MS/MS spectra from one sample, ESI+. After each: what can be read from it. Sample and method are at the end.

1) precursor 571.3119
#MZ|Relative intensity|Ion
84.0450|2|
86.0606|4|
86.0970|25|C5H12N+
102.0554|3|
115.0506|2|
116.0709|1|
120.0810|7|C8H10N+
124.0395|2|
127.0868|26|C6H11N2O+
141.0659|6|C6H9N2O2+
155.0815|29|C7H11N2O2+
159.0765|9|C6H11N2O3+
169.1335|5|C9H17N2O+
171.0763|2|
171.1127|2|
173.0921|3|
187.0714|14|C7H11N2O4+
189.0870|3|
197.1286|2|
215.1391|100|C10H19N2O3+
225.1235|2|
226.1548|2|
229.1546|11|C11H21N2O3+
244.0927|3|
254.1497|4|
255.1332|2|
272.1605|30|C12H22N3O4+
282.1449|3|
286.1756|5|C13H24N3O4+
300.1553|2|
329.1488|2|
329.1826|2|
357.1768|4|C15H25N4O6+
385.2443|11|
553.2990|3|
571.3060|5|C25H43N6O9+ (precursor)
Likely formula C25H42N6O9 ([M+H]+, ion C25H43N6O9+). It comes off at 174 s.

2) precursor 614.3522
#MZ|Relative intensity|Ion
86.0606|26|C4H8NO+
86.0970|23|C5H12N+
129.1024|45|C6H13N2O+
143.1179|8|C7H15N2O+
157.0973|27|C7H13N2O2+
169.0972|3|
171.0767|3|
171.1129|10|C8H15N2O2+
171.1491|2|
174.1238|11|C7H16N3O2+
183.1494|5|C10H19N2O+
189.0871|100|C7H13N2O4+
197.1649|38|C11H21N2O+
199.1442|2|
211.1442|20|C11H19N2O2+
214.1187|15|C9H16N3O3+
225.1598|32|C12H21N2O2+
228.1343|16|C10H18N3O3+
238.1551|7|C12H20N3O2+
242.1862|3|
256.1656|9|C12H22N3O3+
268.1652|3|
270.1813|4|C13H24N3O3+
281.1966|3|
282.1814|6|C14H24N3O3+
285.1923|13|C13H25N4O3+
299.2077|27|C14H27N4O3+
302.1713|4|
313.1871|33|
324.2281|17|C17H30N3O3+
327.2027|45|
380.2658|2|
381.2499|14|
398.2765|61|
408.2613|3|
426.2713|48|
Likely formula C27H47N7O9 ([M+H]+, ion C27H48N7O9+). It comes off at 175 s.

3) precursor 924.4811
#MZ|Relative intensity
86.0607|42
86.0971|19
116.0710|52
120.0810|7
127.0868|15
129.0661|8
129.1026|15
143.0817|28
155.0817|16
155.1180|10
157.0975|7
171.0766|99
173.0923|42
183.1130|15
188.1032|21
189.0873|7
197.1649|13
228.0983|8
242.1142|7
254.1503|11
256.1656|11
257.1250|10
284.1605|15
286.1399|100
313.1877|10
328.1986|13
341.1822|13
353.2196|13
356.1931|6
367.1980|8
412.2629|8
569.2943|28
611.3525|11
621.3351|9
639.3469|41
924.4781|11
Fragments with one fitting formula: 173.0923 C7H13N2O3+, 171.0766 C7H11N2O3+, 157.0975 C7H13N2O2+, 155.0817 C7H11N2O2+, 143.0817 C6H11N2O2+, 129.1026 C6H13N2O+, 129.0661 C5H9N2O2+, 127.0868 C6H11N2O+, 120.0810 C8H10N+, 116.0710 C5H10NO2+, 86.0971 C5H12N+, 86.0607 C4H8NO+. Possible markers: 86.0971 (leucine or isoleucine immonium). It comes off at 175 s.

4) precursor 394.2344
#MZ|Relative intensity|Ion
86.0970|5|C5H12N+
91.0547|2|
119.0494|2|
132.1020|2|
136.0757|100|C8H10NO+
185.1650|2|
190.1226|5|C12H16NO+
231.1704|5|C11H23N2O3+
235.1441|74|C13H19N2O2+
263.1389|20|C14H19N2O3+
[M+H]+ of C20H31N3O5; a weak lead is Tyr-Val-Ile, CCC(C)C(NC(=O)C(NC(=O)C(N)Cc1ccc(O)cc1)C(C)C)C(=O)O or something close to it. It comes off at 175 s.
Possible structures for C20H31N3O5 [M+H]+ (probability): Tyr-Val-Leu, CC(C)CC(NC(=O)C(NC(=O)C(N)Cc1ccc(O)cc1)C(C)C)C(=O)O 11%; Tyr-Val-Ile, CCC(C)C(NC(=O)C(NC(=O)C(N)Cc1ccc(O)cc1)C(C)C)C(=O)O 7%; none of these 82%

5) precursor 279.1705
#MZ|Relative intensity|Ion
86.0970|100|C5H12N+
120.0810|50|C8H10N+
122.0603|2|
132.1020|1|
150.0914|85|C9H12NO+
166.0863|15|C9H12NO2+
180.1022|1|
233.1281|1|
233.1649|2|
279.1696|8|C15H23N2O3+ (precursor)
[M+H]+ of C15H22N2O3; probably H-Leu-Phe-OH, CC(C)CC(N)C(=O)NC(Cc1ccccc1)C(=O)O or a near isomer. Class: Carboxylic acids and derivatives. It comes off at 176 s.
Possible structures for C15H22N2O3 [M+H]+ (probability): H-Leu-Phe-OH, CC(C)CC(N)C(=O)NC(Cc1ccccc1)C(=O)O 25%; H-Ile-Phe, CCC(C)C(N)C(=O)NC(Cc1ccccc1)C(=O)O 6%; none of these 69%

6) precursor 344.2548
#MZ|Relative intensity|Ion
86.0969|100|C5H12N+
132.1019|3|
185.1649|81|C10H21N2O+
199.1805|4|
213.1597|37|C11H21N2O2+
227.1753|1|
231.1702|10|C11H23N2O3+
[M+H]+ of C17H33N3O4; a weak lead is Val-Leu-Ile, CCC(C)C(NC(=O)C(CC(C)C)NC(=O)C(N)C(C)C)C(=O)O or something close to it. It comes off at 176 s.

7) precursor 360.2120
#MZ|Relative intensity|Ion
82.0658|10|C5H8N+
84.0450|7|C4H6NO+
84.0814|37|C5H10N+
86.0970|100|C5H12N+
118.0865|3|
120.0810|3|
130.0501|4|
132.0810|2|
132.1020|5|C6H14NO2+
149.1073|3|
150.0914|11|C9H12NO+
152.1070|2|
158.0965|7|C11H12N+
166.0863|2|
167.1180|24|C9H15N2O+
178.0862|3|
183.1128|2|
185.1651|4|
186.0914|3|
188.0706|4|
195.1129|29|C10H15N2O2+
201.1239|11|C9H17N2O3+
211.1078|2|
213.1235|4|
214.0862|5|C13H12NO2+
217.1336|2|
225.1235|3|
229.1183|17|C10H17N2O4+
231.1129|8|C13H15N2O2+
231.1704|40|C11H23N2O3+
243.1339|14|C11H19N2O4+
263.1389|10|C14H19N2O3+ (loss of C2H11NO3)
314.1858|5|
315.1702|2|
342.1773|3|
343.1632|7|
Ion formula probably C16H30N3O6+. It comes off at 177 s.
Possible structures for C16H29N3O6 [M+H]+ (probability): CC(=O)NC(CO)C(=O)NC(CC(C)C)C(=O)NC(C(=O)O)C(C)C 14%; CCCC(NC(=O)C(CC(C)C)NC(=O)CCC(N)C(=O)O)C(=O)O 9%; Leu-Asp-Leu, CC(C)CC(N)C(=O)NC(CC(=O)O)C(=O)NC(CC(C)C)C(=O)O 5%; Leu-Glu-Val, CC(C)CC(N)C(=O)NC(CCC(=O)O)C(=O)NC(C(=O)O)C(C)C 5%; none of these 67%

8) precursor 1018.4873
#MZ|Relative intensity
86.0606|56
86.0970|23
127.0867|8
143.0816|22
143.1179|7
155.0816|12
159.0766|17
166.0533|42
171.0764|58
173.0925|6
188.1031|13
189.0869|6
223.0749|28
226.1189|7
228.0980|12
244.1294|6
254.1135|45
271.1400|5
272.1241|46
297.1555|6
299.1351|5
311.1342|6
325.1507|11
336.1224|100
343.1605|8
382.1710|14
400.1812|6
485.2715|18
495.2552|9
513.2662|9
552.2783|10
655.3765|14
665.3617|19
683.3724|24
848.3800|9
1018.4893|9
Fragments with one fitting formula: 173.0925 C7H13N2O3+, 171.0764 C7H11N2O3+, 159.0766 C6H11N2O3+, 143.0816 C6H11N2O2+, 127.0867 C6H11N2O+, 86.0970 C5H12N+, 86.0606 C4H8NO+. Possible markers: 86.0970 (leucine or isoleucine immonium). It comes off at 177 s.

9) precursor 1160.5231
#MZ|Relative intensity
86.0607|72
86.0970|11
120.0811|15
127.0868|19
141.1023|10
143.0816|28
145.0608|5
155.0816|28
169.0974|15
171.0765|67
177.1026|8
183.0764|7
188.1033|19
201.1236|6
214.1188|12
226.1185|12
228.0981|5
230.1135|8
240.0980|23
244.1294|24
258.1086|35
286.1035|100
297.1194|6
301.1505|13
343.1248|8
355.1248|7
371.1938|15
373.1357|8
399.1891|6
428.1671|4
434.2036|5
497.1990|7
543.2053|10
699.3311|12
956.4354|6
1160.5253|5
Fragments with one fitting formula: 171.0765 C7H11N2O3+, 169.0974 C8H13N2O2+, 155.0816 C7H11N2O2+, 143.0816 C6H11N2O2+, 127.0868 C6H11N2O+, 120.0811 C8H10N+, 86.0970 C5H12N+, 86.0607 C4H8NO+. Possible markers: 120.0811 (phenylalanine immonium). It comes off at 177 s.

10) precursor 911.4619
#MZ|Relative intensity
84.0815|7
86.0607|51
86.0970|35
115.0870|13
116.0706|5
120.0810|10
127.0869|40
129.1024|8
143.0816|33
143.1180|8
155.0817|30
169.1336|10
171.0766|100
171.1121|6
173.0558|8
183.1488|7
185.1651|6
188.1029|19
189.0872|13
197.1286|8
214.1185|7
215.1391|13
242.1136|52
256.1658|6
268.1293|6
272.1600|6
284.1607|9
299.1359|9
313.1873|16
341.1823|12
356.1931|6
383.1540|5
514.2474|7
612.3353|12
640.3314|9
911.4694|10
Fragments with one fitting formula: 173.0558 C6H9N2O4+, 171.0766 C7H11N2O3+, 155.0817 C7H11N2O2+, 143.1180 C7H15N2O+, 143.0816 C6H11N2O2+, 129.1024 C6H13N2O+, 127.0869 C6H11N2O+, 120.0810 C8H10N+, 116.0706 C5H10NO2+, 115.0870 C5H11N2O+, 86.0970 C5H12N+, 86.0607 C4H8NO+, 84.0815 C5H10N+. Possible markers: 86.0970 (leucine or isoleucine immonium). It comes off at 178 s.

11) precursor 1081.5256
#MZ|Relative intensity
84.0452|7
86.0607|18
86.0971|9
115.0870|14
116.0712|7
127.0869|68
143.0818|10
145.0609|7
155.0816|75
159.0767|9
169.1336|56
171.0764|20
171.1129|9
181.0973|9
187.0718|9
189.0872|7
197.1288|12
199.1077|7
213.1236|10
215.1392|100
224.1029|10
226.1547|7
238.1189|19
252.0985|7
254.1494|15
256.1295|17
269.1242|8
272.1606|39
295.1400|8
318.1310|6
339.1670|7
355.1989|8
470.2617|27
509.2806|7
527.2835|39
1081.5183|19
Fragments with one fitting formula: 171.0764 C7H11N2O3+, 159.0767 C6H11N2O3+, 155.0816 C7H11N2O2+, 145.0609 C5H9N2O3+, 143.0818 C6H11N2O2+, 127.0869 C6H11N2O+, 116.0712 C5H10NO2+, 115.0870 C5H11N2O+, 86.0971 C5H12N+, 86.0607 C4H8NO+, 84.0452 C4H6NO+. It comes off at 179 s.

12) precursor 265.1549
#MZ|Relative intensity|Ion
120.0810|62|C8H10N+
131.0493|1|
149.0596|2|
166.0863|100|C9H12NO2+ (loss of C5H9NO)
219.1492|5|C13H19N2O+ (loss of CH2O2)
265.1546|22|C14H21N2O3+ (precursor)
[M+H]+ of C14H20N2O3; a weak lead is 2-(5-aminopentanoylamino)-3-phenylpropanoic acid, NCCCCC(=O)NC(Cc1ccccc1)C(=O)O or something close to it. It comes off at 180 s.
Possible structures for C14H20N2O3 [M+H]+ (probability): 2-(5-aminopentanoylamino)-3-phenylpropanoic acid, NCCCCC(=O)NC(Cc1ccccc1)C(=O)O 12%; 2-(4-aminopentanoylamino)-3-phenylpropanoic acid, CC(N)CCC(=O)NC(Cc1ccccc1)C(=O)O 11%; 2-[(4-amino-2-methylbutanoyl)amino]-3-phenylpropanoic acid, CC(CCN)C(=O)NC(Cc1ccccc1)C(=O)O 4%; none of these 73%

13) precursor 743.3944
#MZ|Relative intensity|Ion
86.0606|43|C4H8NO+
86.0970|15|C5H12N+
129.1024|28|C6H13N2O+
143.0816|17|C6H11N2O2+
143.1179|5|C7H15N2O+
148.0604|4|C5H10NO4+
157.0972|18|C7H13N2O2+
169.0976|2|
171.0765|38|C7H11N2O3+
171.1128|6|C8H15N2O2+
174.1238|7|C7H16N3O2+
183.1490|3|
197.1649|25|C11H21N2O+
205.0820|13|C7H13N2O5+
211.1442|14|C11H19N2O2+
214.1187|9|C9H16N3O3+
225.1597|21|C12H21N2O2+
228.1344|11|C10H18N3O3+
238.1551|4|C12H20N3O2+
256.1659|6|C12H22N3O3+
268.1655|3|
270.1493|2|
270.1802|3|
282.1815|4|C14H24N3O3+
285.1921|8|C13H25N4O3+
299.2076|17|C14H27N4O3+
300.1191|3|
313.1870|22|
318.1297|100|
324.2281|11|C17H30N3O3+
327.2028|24|
381.2495|8|
398.2766|35|
426.2714|29|
431.2132|3|
743.3940|4|C32H55N8O12+ (precursor)
Ion formula probably C32H55N8O12+. It comes off at 181 s.

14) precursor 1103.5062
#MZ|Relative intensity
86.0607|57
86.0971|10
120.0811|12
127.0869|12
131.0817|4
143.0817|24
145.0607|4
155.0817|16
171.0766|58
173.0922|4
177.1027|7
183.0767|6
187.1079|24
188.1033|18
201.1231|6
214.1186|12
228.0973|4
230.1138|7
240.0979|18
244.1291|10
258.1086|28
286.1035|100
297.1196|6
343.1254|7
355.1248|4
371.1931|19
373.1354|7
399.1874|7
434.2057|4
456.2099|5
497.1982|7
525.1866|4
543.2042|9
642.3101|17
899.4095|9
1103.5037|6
Fragments with one fitting formula: 171.0766 C7H11N2O3+, 155.0817 C7H11N2O2+, 143.0817 C6H11N2O2+, 127.0869 C6H11N2O+, 120.0811 C8H10N+, 86.0971 C5H12N+, 86.0607 C4H8NO+. It comes off at 182 s.

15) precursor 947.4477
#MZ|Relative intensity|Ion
86.0606|55|C4H8NO+
86.0971|20|C5H12N+
120.0811|12|C8H10N+
143.0816|24|C6H11N2O2+
155.0816|4|C7H11N2O2+
159.0767|5|C6H11N2O3+
171.0765|100|C7H11N2O3+
177.1021|6|C10H13N2O+
188.1033|21|C7H14N3O3+
189.0871|75|C7H13N2O4+
197.0918|4|
226.1187|7|C10H16N3O3+
227.1029|4|
228.0982|8|C9H14N3O4+
244.1294|8|C10H18N3O4+
245.1651|4|C15H21N2O+
254.1136|25|C11H16N3O4+
256.1656|11|C12H22N3O3+
272.1241|23|C11H18N3O5+
284.1604|26|C13H22N3O4+
302.1711|4|
313.1870|4|
341.1819|3|
424.1790|4|
448.2196|5|
460.2567|6|
472.2406|25|
476.2128|4|
488.2519|4|
527.2830|4|
537.2668|7|
555.2776|7|
741.3568|12|
743.3569|9|
759.3681|10|
947.4485|4|C42H63N10O15+ (precursor)
[M+H]+ of C42H62N10O15; a weak lead is CC(C)CC(NC(=O)CNC(=O)C1CC(O)CN1C(=O)C(NC(=O)CNC(=O)C1CC(O)CN1C(=O)C(Cc1ccccc1)NC(=O)CN)C(C)O)C(=O)N1CC(O)CC1C(=O)NCC(=O)O or something close to it. It comes off at 182 s.
Possible structures for C42H62N10O15 [M+H]+ (probability): CC(C)CC(NC(=O)CNC(=O)C1CC(O)CN1C(=O)C(NC(=O)CNC(=O)C1CC(O)CN1C(=O)C(Cc1ccccc1)NC(=O)CN)C(C)O)C(=O)N1CC(O)CC1C(=O)NCC(=O)O 39%; none of these 61%

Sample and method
Instrument: Q Exactive
Method: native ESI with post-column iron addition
Extract: PPL SPE, acidified to pH 2
Medium: iron-free medium
Run type: medium control
Project: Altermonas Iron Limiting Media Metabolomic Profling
